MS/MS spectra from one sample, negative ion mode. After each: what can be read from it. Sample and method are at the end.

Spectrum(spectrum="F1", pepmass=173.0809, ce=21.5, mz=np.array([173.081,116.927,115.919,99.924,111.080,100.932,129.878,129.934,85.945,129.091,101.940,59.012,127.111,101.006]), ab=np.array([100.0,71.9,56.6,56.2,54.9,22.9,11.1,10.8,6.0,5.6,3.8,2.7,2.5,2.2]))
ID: Likely inorganic or metal-containing ion. Estimated probability 0.80. Retention time: 217 s.

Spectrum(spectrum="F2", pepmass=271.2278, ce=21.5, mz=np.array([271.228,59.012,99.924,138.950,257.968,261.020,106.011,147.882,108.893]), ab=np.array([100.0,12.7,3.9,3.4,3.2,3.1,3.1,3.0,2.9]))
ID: The ion is C16H31O3-. A better scan would help confirm this. Retention time: 218 s.

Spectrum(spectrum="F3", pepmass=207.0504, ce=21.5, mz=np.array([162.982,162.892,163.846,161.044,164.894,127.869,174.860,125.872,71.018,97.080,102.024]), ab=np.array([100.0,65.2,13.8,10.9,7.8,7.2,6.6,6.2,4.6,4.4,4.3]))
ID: Likely inorganic or metal-containing ion. Estimated probability 0.80. The spectrum may be mixed. Retention time: 218 s.

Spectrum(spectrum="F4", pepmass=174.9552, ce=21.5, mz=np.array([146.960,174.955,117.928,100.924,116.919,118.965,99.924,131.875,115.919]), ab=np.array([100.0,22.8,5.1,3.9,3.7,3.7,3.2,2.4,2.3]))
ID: Likely inorganic or metal-containing ion. Estimated probability 0.80. Retention time: 218 s.

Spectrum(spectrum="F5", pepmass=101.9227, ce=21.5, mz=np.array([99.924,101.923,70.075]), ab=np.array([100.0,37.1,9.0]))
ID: Likely inorganic or metal-containing ion. Estimated probability 0.80. The spectrum may be mixed. Retention time: 219 s.

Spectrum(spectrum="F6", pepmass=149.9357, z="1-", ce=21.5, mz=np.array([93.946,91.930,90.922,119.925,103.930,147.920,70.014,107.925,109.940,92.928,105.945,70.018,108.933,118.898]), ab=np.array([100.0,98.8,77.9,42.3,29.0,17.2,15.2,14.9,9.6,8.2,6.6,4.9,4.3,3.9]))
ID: Likely inorganic or metal-containing ion. Estimated probability 0.80. Retention time: 220 s.

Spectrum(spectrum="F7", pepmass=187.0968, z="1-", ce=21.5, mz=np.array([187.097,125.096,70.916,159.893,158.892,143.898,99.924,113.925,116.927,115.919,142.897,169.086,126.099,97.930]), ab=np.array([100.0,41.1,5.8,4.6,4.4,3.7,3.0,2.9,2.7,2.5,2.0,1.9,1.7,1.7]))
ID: Likely inorganic or metal-containing ion. A better scan would help confirm this. Estimated probability 0.78. Retention time: 220 s.

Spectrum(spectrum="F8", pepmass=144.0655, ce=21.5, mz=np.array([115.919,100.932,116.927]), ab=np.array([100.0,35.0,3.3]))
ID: Likely inorganic or metal-containing ion. Estimated probability 0.80. Retention time: 220 s.

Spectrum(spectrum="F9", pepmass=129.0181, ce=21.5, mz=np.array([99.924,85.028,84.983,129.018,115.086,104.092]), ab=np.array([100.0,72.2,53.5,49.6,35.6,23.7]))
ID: Likely inorganic or metal-containing ion. A better scan would help confirm this. Estimated probability 0.78. The spectrum may be mixed. Retention time: 221 s.

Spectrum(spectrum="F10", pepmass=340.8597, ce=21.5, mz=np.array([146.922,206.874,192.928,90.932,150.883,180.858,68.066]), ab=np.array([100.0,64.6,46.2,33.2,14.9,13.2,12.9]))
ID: Likely inorganic or metal-containing ion. Estimated probability 0.80. Retention time: 221 s.

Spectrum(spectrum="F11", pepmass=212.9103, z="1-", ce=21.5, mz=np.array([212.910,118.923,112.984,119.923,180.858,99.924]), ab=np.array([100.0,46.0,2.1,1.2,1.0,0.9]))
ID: Likely inorganic or metal-containing ion. Estimated probability 0.80. Retention time: 221 s.

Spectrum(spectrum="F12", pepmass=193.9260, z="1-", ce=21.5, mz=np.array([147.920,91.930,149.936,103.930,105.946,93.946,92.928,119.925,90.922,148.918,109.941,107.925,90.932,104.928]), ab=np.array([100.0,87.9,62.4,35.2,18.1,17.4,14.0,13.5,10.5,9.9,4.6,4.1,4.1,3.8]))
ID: Likely inorganic or metal-containing ion. Estimated probability 0.80. Retention time: 224 s.

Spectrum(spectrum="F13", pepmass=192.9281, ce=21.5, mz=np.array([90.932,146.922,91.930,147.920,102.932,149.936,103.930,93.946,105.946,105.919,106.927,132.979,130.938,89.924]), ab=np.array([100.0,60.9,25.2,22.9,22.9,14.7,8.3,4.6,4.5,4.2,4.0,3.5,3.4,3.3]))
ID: Likely inorganic or metal-containing ion. Estimated probability 0.80. Retention time: 224 s.

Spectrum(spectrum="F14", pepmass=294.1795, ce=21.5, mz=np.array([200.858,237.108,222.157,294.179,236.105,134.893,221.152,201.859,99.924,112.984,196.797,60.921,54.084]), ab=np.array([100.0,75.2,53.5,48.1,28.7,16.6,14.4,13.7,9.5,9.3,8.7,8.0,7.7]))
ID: The ion is C17H25O4-. The selected precursor is its M+1 isotope peak. The spectrum may be mixed. Retention time: 225 s.

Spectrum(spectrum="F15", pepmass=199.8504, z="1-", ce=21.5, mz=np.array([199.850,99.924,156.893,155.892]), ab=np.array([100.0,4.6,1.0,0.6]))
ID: Likely inorganic or metal-containing ion. Estimated probability 0.80. Retention time: 226 s.

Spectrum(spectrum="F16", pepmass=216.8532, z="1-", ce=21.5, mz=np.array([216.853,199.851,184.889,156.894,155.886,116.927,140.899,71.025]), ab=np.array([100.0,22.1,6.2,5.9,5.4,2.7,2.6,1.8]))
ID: Likely inorganic or metal-containing ion. Estimated probability 0.80. Retention time: 226 s.

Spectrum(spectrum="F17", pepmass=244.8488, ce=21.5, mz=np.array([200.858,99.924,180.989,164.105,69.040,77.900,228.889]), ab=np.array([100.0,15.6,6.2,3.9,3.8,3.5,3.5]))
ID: Likely inorganic or metal-containing ion. A better scan would help confirm this. Estimated probability 0.78. Retention time: 227 s.

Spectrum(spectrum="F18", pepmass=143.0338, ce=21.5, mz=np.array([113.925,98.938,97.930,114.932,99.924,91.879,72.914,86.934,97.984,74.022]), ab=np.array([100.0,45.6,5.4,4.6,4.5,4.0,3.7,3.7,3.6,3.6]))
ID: Likely inorganic or metal-containing ion. Estimated probability 0.80. The spectrum may be mixed. Retention time: 227 s.

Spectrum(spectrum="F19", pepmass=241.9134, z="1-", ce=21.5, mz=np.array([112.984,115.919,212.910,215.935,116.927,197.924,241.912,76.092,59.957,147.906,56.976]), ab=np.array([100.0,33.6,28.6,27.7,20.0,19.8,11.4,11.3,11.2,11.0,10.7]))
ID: Likely inorganic or metal-containing ion. Estimated probability 0.80. Retention time: 227 s.

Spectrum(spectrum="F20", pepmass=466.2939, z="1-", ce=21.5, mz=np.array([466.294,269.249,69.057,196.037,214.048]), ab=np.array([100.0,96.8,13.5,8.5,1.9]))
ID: A weak lead: LPE 17:0, C22H46NO7P, [M-H]-. Estimated probability 0.62. Retention time: 227 s.
Peak assignments: 196.037 C5H11NO5P- | 269.249 C17H33O2- | 466.294 C22H45NO7P- (precursor)

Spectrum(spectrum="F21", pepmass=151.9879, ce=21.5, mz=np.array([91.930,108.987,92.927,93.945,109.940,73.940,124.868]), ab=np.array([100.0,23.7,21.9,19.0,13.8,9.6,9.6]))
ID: Likely inorganic or metal-containing ion. Estimated probability 0.80. Retention time: 228 s.

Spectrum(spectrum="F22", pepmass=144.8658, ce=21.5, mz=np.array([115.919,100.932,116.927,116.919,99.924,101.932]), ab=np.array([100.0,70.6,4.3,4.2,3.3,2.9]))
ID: Likely inorganic or metal-containing ion. Estimated probability 0.80. The spectrum may be mixed. Retention time: 228 s.

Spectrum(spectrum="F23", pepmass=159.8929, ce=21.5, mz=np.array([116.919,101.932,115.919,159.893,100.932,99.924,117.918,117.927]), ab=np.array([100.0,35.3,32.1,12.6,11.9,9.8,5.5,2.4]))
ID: Likely inorganic or metal-containing ion. Estimated probability 0.80. The spectrum may be mixed. Retention time: 228 s.

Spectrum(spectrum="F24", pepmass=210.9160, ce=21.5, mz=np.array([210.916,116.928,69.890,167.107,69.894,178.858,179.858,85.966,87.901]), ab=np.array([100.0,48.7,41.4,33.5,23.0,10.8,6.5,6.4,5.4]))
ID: Likely inorganic or metal-containing ion. Estimated probability 0.80. The spectrum may be mixed. Retention time: 228 s.

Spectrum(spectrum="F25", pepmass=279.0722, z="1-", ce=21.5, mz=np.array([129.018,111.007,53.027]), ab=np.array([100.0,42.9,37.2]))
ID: Best ion formula, uncertain: C10H15O9-. A better scan would help confirm this. Retention time: 228 s.

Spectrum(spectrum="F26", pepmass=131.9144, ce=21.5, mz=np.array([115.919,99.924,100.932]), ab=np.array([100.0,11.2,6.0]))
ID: Likely inorganic or metal-containing ion. A better scan would help confirm this. Estimated probability 0.78. Retention time: 229 s.

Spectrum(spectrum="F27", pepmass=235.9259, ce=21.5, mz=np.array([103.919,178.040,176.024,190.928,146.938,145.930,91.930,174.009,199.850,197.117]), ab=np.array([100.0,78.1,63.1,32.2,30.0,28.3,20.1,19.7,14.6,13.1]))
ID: Likely inorganic or metal-containing ion. Estimated probability 0.80. Retention time: 229 s.

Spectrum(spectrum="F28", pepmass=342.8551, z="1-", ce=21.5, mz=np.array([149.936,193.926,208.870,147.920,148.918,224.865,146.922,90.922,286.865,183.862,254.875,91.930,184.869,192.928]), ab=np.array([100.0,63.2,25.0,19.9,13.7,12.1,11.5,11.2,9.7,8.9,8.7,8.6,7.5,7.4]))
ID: Likely inorganic or metal-containing ion. Estimated probability 0.80. Retention time: 229 s.

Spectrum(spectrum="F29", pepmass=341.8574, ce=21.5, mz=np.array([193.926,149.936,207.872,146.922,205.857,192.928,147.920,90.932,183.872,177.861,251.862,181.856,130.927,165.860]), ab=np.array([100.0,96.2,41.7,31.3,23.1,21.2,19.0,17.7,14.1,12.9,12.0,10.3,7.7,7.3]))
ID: Likely inorganic or metal-containing ion. Estimated probability 0.80. Retention time: 229 s.

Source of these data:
Sample origin: Solanum lycopersicum
MS platform: Thermo Q Exactive Plus Orbitrap
Sample: method: C30 reversed phase, negative mode; extract: isopropanol/chloroform/methanol lipid extraction; strain: Moneymaker; material: roots; treatment: hypoxia (48 h waterlogging); chromatography: Reversed phase; Thermo Accucore C30 (150 x 2.1mm,2.6um)
Project: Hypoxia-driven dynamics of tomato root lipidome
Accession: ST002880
